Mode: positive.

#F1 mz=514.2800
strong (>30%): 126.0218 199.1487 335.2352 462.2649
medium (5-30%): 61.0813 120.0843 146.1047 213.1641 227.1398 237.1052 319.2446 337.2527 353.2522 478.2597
Mass differences fit 2 H2O to 478.2597. Retention 274 s.

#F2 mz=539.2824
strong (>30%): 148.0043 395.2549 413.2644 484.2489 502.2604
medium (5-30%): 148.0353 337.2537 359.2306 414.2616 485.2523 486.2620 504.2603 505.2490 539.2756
Ion formula probably C26H45NNaO7S+. What was isolated is the M+1 isotope of that ion. Retention 288 s.

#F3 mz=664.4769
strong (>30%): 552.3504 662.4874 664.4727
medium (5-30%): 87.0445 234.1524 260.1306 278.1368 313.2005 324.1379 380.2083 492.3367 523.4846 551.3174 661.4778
Low-mass fragments fit 87.0445 C4H7O2+. Retention 651 s.

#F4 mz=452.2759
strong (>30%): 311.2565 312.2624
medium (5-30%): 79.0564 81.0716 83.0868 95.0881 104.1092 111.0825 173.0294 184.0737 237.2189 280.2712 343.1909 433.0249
Ion formula probably C21H43NO7P+. Retention 380 s.

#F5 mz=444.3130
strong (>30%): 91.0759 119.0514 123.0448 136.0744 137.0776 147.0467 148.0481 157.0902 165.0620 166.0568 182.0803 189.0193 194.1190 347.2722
Ion formula probably C27H42NO4+. This scan alone may not settle the call. Retention 469 s.

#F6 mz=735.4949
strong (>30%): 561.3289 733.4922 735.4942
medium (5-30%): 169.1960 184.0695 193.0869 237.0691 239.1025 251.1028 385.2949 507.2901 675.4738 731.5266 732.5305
Mass differences fit C2H4O2 to 675.4738. Low-mass fragments fit 169.1960 C12H25+. Retention 671 s.

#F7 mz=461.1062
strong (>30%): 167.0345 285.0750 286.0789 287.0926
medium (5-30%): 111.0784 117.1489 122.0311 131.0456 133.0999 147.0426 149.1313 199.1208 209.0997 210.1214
Mass differences fit C6H8O6 to 285.0750. Retention 284 s.

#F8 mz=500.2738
strong (>30%): 337.2739 [C21H37O3+ (loss of C2H7NNaO4P)] 457.2305 [C21H39NaO7P+ (loss of C2H5N)]
medium (5-30%): 79.0563 86.0940 93.0709 123.0717 131.0931 145.9992 [C4H5NO3P+] 149.8675 264.2408 330.2754 [C20H37NNaO+ (loss of C3H7O6P)] 361.2851 [C20H42O3P+ (loss of C3H2NNaO4)] 439.2227 [C21H37NaO6P+ (loss of C2H7NO)] 458.2332
Tentatively the lipid LPE 18:2 (C23H44NO7P, [M+Na]+). Retention 393 s.

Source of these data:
Organism or sample type: Mus musculus
Instrument: maXis
Health: healthy
Genotype: germ free
Method: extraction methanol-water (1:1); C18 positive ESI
Extract: methanol-water (1:1)
Sex: female
Title: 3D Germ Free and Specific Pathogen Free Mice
Keywords: mouse
